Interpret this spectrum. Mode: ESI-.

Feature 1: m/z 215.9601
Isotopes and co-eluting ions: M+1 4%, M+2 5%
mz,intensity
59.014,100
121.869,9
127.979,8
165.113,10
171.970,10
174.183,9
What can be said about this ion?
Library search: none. No confident formula. Precursor loses CO2 to 171.970. Elutes at 876 s. CE 35.

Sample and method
Sample origin: Homo sapiens
MS platform: Thermo Orbitrap Fusion Lumos Tribrid
Preparation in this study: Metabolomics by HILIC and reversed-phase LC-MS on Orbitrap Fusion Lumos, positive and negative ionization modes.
Sample metadata: material: CAR-T cells; treatment: rapamycin (mTOR inhibitor); health: leukemia, short-term responder to CD19 CAR T therapy; method: HILIC negative mode
Project: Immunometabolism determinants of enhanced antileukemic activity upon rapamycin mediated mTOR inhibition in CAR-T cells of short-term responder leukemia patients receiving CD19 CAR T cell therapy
